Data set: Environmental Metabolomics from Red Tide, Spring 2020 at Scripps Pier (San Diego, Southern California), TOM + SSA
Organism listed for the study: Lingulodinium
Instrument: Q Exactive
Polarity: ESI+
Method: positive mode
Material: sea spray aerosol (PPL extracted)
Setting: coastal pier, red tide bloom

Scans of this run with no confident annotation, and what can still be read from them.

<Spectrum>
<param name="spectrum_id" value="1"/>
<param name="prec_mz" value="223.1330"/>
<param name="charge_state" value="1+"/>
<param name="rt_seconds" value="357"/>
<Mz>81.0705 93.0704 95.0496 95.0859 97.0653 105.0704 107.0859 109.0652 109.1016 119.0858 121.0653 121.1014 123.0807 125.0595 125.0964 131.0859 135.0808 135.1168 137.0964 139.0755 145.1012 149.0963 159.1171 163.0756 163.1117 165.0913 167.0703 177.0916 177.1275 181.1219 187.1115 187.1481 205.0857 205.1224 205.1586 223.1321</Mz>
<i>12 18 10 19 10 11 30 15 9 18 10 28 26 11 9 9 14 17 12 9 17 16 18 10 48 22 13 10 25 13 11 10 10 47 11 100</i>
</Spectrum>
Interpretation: Losses from the precursor: H2O to 205.1224, CH2O2 to 177.1275, C2H4O2 to 163.1117, CH2O2 + H2O to 159.1171. Low-mass fragments fit 159.1171 C12H15+, 149.0963 C10H13O+, 145.1012 C11H13+, 137.0964 C9H13O+, 135.1168 C10H15+, 135.0808 C9H11O+, 131.0859 C10H11+, 125.0964 C8H13O+, 123.0807 C8H11O+, 121.1014 C9H13+, 121.0653 C8H9O+, 119.0858 C9H11+, 109.1016 C8H13+, 109.0652 C7H9O+, 107.0859 C8H11+, 105.0704 C8H9+, 97.0653 C6H9O+, 95.0859 C7H11+, 95.0496 C6H7O+, 93.0704 C7H9+, 81.0705 C6H9+.

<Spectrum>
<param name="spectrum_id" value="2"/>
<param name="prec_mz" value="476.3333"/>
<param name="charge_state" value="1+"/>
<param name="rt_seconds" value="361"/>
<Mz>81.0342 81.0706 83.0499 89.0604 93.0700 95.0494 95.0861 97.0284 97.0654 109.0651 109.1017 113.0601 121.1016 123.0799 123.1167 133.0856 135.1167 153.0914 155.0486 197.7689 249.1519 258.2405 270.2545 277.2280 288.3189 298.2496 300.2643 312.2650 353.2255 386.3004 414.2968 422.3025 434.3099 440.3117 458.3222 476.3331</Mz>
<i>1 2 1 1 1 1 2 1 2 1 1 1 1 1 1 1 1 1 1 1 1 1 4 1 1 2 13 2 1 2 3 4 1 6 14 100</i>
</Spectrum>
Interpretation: Losses from the precursor: 3 H2O to 422.3025. Low-mass fragments fit 121.1016 C9H13+, 113.0601 C6H9O2+, 109.1017 C8H13+, 109.0651 C7H9O+, 97.0654 C6H9O+, 97.0284 C5H5O2+, 95.0861 C7H11+, 95.0494 C6H7O+, 93.0700 C7H9+, 89.0604 C4H9O2+, 83.0499 C5H7O+, 81.0706 C6H9+, 81.0342 C5H5O+.

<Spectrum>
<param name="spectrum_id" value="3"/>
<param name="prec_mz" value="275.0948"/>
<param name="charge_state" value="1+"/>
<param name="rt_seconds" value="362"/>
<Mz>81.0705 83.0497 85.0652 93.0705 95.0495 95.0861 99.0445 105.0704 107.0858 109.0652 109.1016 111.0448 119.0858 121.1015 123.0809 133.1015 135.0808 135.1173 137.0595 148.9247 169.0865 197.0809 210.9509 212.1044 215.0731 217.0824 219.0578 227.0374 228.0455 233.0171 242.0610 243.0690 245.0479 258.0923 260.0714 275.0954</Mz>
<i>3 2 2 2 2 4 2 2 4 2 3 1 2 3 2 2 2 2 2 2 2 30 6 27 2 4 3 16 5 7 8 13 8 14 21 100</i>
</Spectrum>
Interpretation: Losses from the precursor: CH4O to 243.0690. Formula candidates: C12H19O5S+ (84% of fragment height). If right, neutral C12H18O5S, [M+H]+. Under C12H19O5S+: peaks explained: 245.0479 C10H13O5S+, 243.0690 C11H15O4S+, 227.0374 C10H11O4S+, 197.0809 C10H13O4+, 169.0865 C9H13O3+, 137.0595 C8H9O2+, 135.1173 C10H15+, 135.0808 C9H11O+, 133.1015 C10H13+, 123.0809 C8H11O+, 121.1015 C9H13+, 119.0858 C9H11+, 111.0448 C6H7O2+, 109.1016 C8H13+, 109.0652 C7H9O+, 107.0858 C8H11+, 105.0704 C8H9+, 99.0445 C5H7O2+, 95.0861 C7H11+, 95.0495 C6H7O+, 93.0705 C7H9+, 85.0652 C5H9O+, 83.0497 C5H7O+, 81.0705 C6H9+.

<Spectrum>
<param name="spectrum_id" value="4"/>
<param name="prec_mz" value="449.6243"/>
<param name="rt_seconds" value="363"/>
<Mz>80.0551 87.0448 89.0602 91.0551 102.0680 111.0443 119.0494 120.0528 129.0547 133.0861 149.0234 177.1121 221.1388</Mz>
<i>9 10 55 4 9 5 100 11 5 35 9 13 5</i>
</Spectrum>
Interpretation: Low-mass fragments fit 149.0234 C8H5O3+, 133.0861 C6H13O3+, 129.0547 C6H9O3+, 111.0443 C6H7O2+, 89.0602 C4H9O2+, 87.0448 C4H7O2+. Commonly read as 133.0861 (polyethylene glycol unit), 89.0602 (polyethylene glycol unit), though other structures fit.

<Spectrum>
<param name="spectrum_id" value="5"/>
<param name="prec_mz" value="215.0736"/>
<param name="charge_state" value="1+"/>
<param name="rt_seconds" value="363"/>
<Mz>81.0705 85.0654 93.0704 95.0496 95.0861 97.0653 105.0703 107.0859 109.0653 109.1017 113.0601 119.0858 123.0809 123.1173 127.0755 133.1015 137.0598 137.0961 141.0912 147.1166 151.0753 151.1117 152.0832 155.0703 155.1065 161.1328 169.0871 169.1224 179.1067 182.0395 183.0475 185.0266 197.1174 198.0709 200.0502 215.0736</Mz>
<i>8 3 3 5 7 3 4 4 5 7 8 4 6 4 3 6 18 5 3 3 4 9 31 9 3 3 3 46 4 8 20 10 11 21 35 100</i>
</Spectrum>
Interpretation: C10H15O3S+; most likely C10H14O3S as [M+H]+. No structure assigned.
Fragment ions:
81.0705 C6H9+
85.0654 C5H9O+
93.0704 C7H9+
95.0496 C6H7O+
95.0861 C7H11+
97.0653 C6H9O+
105.0703 C8H9+
107.0859 C8H11+
109.0653 C7H9O+
109.1017 C8H13+
113.0601 C6H9O2+
119.0858 C9H11+ (CH4O3S lost)
123.0809 C8H11O+ (C2H4O2S lost)
123.1173 C9H15+ (CO3S lost)
127.0755 C7H11O2+ (C3H4OS lost)
133.1015 C10H13+ (H2O3S lost)
137.0598 C8H9O2+ (C2H6OS lost)
137.0961 C9H13O+ (CH2O2S lost)
141.0912 C8H13O2+ (C2H2OS lost)
151.0753 C9H11O2+ (CH4OS lost)
151.1117 C10H15O+ (O2S lost)
152.0832 C9H12O2+•
155.0703 C8H11O3+ (C2H4S lost)
155.1065 C9H15O2+ (COS lost)
169.0871 C9H13O3+ (CH2S lost)
182.0395 C9H10O2S+•
183.0475 C9H11O2S+ (CH4O lost)
185.0266 C8H9O3S+ (C2H6 lost)
198.0709 C10H14O2S+•
200.0502 C9H12O3S+•
215.0736 C10H15O3S+ (precursor)
Structure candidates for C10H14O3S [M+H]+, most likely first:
Tolmesoxide, COc1cc(C)c([S+](C)[O-])cc1OC (0.17)
something else (0.83)

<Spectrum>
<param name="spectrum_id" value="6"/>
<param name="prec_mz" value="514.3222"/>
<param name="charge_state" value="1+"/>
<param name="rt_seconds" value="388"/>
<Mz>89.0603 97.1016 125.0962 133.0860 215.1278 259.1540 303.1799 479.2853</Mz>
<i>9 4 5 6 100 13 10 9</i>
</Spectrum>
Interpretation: C23H48NO11+; most likely C23H44O11 as [M+NH4]+. No structure assigned.
Fragment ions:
89.0603 C4H9O2+
97.1016 C7H13+
125.0962 C8H13O+
133.0860 C6H13O3+
215.1278 C11H19O4+
259.1540 C13H23O5+
479.2853 C23H43O10+ (H2O + NH3 lost)
Structure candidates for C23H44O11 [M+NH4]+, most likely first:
O=C(O)CCCCCCCC(=O)OCCOCCOCCOCCOCCOCCOCCO (in silico) (0.15)
O=C(CCCCCCCC(=O)OCCOCCOCCOCCO)OCCOCCOCCO (in silico) (0.07)
something else (0.78)

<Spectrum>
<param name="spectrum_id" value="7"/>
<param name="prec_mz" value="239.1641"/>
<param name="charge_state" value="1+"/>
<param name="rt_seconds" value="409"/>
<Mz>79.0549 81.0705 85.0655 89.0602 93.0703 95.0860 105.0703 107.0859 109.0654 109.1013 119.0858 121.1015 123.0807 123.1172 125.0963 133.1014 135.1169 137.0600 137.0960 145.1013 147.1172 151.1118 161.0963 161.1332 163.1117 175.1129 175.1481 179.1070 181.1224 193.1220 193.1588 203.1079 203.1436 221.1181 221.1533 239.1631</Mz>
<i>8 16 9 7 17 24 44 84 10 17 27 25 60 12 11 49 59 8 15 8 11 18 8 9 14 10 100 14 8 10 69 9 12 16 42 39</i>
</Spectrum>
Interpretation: C14H23O3+; most likely C14H22O3 as [M+H]+. No structure assigned.
Fragment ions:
79.0549 C6H7+
81.0705 C6H9+
85.0655 C5H9O+
93.0703 C7H9+
95.0860 C7H11+
105.0703 C8H9+
107.0859 C8H11+
109.0654 C7H9O+
109.1013 C8H13+
119.0858 C9H11+
121.1015 C9H13+
123.0807 C8H11O+
123.1172 C9H15+
125.0963 C8H13O+
133.1014 C10H13+
135.1169 C10H15+
137.0600 C8H9O2+
137.0960 C9H13O+
145.1013 C11H13+ (C3H10O3 lost)
147.1172 C11H15+ (C3H8O3 lost)
151.1118 C10H15O+ (C4H8O2 lost)
161.0963 C11H13O+ (C3H10O2 lost)
161.1332 C12H17+ (C2H6O3 lost)
163.1117 C11H15O+ (C3H8O2 lost)
175.1129 C12H15O+ (C2H8O2 lost)
175.1481 C13H19+ (CH2O2 + H2O lost)
179.1070 C11H15O2+ (C3H8O lost)
181.1224 C11H17O2+ (C3H6O lost)
193.1220 C12H17O2+ (C2H6O lost)
193.1588 C13H21O+ (CH2O2 lost)
203.1436 C14H19O+ (2 H2O lost)
239.1631 C14H23O3+ (precursor)

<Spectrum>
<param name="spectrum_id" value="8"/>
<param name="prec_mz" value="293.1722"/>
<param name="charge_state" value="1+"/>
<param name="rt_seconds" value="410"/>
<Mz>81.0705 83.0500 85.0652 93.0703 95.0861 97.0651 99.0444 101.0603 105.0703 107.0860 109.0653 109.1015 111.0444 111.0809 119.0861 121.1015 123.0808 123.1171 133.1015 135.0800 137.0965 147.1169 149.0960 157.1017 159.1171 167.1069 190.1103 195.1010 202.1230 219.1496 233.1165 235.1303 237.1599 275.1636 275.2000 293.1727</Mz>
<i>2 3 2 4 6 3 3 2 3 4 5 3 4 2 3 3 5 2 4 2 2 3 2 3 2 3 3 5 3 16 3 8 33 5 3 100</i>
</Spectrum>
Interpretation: Best ion formula, uncertain: C15H26NaO4+. Possibly formed in the source.

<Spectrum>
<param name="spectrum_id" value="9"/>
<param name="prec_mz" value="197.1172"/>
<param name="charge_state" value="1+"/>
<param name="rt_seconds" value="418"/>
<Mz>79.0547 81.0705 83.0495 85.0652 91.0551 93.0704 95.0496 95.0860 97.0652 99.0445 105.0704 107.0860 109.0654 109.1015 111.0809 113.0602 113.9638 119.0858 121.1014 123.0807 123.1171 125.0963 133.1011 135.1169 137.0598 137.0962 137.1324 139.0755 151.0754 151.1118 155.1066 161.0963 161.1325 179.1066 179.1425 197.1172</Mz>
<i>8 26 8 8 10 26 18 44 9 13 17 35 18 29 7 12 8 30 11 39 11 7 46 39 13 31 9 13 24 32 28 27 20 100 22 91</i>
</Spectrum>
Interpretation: Likely Loliolide, CC1(C)CC(O)CC2(C)OC(=O)C=C12 or a close isomer (C11H16O3, [M+H]+). Likely class: Benzofurans.
Fragment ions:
79.0547 C6H7+
81.0705 C6H9+
83.0495 C5H7O+
85.0652 C5H9O+
91.0551 C7H7+
93.0704 C7H9+
95.0496 C6H7O+
95.0860 C7H11+
97.0652 C6H9O+
99.0445 C5H7O2+ (C6H10O lost)
105.0704 C8H9+ (C3H8O3 lost)
107.0860 C8H11+ (C3H6O3 lost)
109.0654 C7H9O+ (C4H8O2 lost)
109.1015 C8H13+ (C3H4O3 lost)
111.0809 C7H11O+ (C4H6O2 lost)
113.0602 C6H9O2+ (C5H8O lost)
119.0858 C9H11+ (C2H6O3 lost)
121.1014 C9H13+ (C2H4O3 lost)
123.0807 C8H11O+ (C3H6O2 lost)
123.1171 C9H15+ (C2H2O3 lost)
125.0963 C8H13O+ (C3H4O2 lost)
133.1011 C10H13+ (CH2O2 + H2O lost)
135.1169 C10H15+ (CH2O3 lost)
137.0598 C8H9O2+ (C3H8O lost)
137.0962 C9H13O+ (C2H4O2 lost)
139.0755 C8H11O2+ (C3H6O lost)
151.0754 C9H11O2+ (C2H6O lost)
151.1118 C10H15O+ (CH2O2 lost)
155.1066 C9H15O2+ (C2H2O lost)
161.0963 C11H13O+ (2 H2O lost)
179.1066 C11H15O2+ (H2O lost)
197.1172 C11H17O3+ (precursor)
Structure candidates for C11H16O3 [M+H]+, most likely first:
Loliolide, CC1(C)CC(O)CC2(C)OC(=O)C=C12 (0.40)
something else (0.60)

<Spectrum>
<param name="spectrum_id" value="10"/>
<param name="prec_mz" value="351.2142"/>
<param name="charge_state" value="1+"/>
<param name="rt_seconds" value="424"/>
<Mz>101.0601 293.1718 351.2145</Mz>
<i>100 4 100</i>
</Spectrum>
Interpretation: Low-mass fragments fit 101.0601 C5H9O2+. Formula candidates: C18H32NaO5+ (69% of fragment height).

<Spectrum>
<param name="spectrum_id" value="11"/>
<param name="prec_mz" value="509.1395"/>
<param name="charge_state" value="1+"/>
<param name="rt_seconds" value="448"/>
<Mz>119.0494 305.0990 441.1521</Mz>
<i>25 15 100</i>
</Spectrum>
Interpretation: Formula candidates: C22H25N2O12+ (90% of fragment height). Under C22H25N2O12+: main product ions: 305.0990 C11H17N2O8+, 119.0494 C8H7O+.

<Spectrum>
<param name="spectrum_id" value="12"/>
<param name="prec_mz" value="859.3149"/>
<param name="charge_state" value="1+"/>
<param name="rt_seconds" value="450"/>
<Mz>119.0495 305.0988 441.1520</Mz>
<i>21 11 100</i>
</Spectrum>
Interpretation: Best ion formula, uncertain: C44H52NaO16+. Another ion of the same compound would help confirm this.

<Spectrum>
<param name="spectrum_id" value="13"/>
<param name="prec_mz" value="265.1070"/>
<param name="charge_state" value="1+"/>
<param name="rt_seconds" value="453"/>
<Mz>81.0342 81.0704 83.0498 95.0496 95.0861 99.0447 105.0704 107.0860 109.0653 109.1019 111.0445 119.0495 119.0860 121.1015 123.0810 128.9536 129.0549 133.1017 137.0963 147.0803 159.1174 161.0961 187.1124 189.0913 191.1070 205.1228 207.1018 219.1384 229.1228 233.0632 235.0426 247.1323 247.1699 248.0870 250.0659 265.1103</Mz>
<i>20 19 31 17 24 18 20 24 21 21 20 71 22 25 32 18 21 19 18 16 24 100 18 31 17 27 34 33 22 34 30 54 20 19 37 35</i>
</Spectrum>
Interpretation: Best ion formula, uncertain: C14H17O5+.
Fragment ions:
81.0342 C5H5O+
81.0704 C6H9+
83.0498 C5H7O+
95.0496 C6H7O+
95.0861 C7H11+
99.0447 C5H7O2+
105.0704 C8H9+
107.0860 C8H11+
109.0653 C7H9O+
109.1019 C8H13+
111.0445 C6H7O2+
119.0495 C8H7O+
119.0860 C9H11+
121.1015 C9H13+
123.0810 C8H11O+
129.0549 C6H9O3+
133.1017 C10H13+
137.0963 C9H13O+
147.0803 C10H11O+
159.1174 C12H15+
161.0961 C11H13O+
187.1124 C13H15O+ (CH2O4 lost)
189.0913 C12H13O2+ (C2H4O3 lost)
191.1070 C12H15O2+ (C2H2O3 lost)
207.1018 C12H15O3+ (C2H2O2 lost)
265.1103 C14H17O5+ (precursor)

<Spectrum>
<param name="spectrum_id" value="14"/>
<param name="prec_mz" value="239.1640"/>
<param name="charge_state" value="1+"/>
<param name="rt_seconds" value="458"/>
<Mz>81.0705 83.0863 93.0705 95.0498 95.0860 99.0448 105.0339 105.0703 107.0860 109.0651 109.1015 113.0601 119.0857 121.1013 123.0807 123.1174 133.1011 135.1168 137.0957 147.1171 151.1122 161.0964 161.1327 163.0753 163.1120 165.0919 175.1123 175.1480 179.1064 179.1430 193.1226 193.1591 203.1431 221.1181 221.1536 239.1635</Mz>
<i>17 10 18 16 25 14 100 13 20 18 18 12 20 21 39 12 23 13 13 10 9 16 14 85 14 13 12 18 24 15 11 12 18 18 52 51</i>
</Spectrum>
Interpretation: C14H23O3+; most likely C14H22O3 as [M+H]+. No structure assigned.
Fragment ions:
81.0705 C6H9+
83.0863 C6H11+
93.0705 C7H9+
95.0498 C6H7O+
95.0860 C7H11+
99.0448 C5H7O2+
105.0339 C7H5O+
105.0703 C8H9+
107.0860 C8H11+
109.0651 C7H9O+
109.1015 C8H13+
113.0601 C6H9O2+
119.0857 C9H11+
121.1013 C9H13+
123.0807 C8H11O+
123.1174 C9H15+
133.1011 C10H13+
135.1168 C10H15+
137.0957 C9H13O+
147.1171 C11H15+ (C3H8O3 lost)
151.1122 C10H15O+ (C4H8O2 lost)
161.0964 C11H13O+ (C3H10O2 lost)
161.1327 C12H17+ (C2H6O3 lost)
163.1120 C11H15O+ (C3H8O2 lost)
165.0919 C10H13O2+ (C4H10O lost)
175.1123 C12H15O+ (C2H8O2 lost)
175.1480 C13H19+ (CH2O2 + H2O lost)
179.1064 C11H15O2+ (C3H8O lost)
179.1430 C12H19O+ (C2H4O2 lost)
193.1226 C12H17O2+ (C2H6O lost)
193.1591 C13H21O+ (CH2O2 lost)
203.1431 C14H19O+ (2 H2O lost)
221.1536 C14H21O2+ (H2O lost)
239.1635 C14H23O3+ (precursor)

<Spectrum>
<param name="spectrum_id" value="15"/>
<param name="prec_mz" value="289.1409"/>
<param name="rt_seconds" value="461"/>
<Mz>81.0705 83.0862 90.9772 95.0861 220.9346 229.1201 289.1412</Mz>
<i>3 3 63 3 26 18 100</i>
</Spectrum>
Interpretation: Composition C15H22NaO4+; not identified further. Another ion of the same compound would help confirm this.
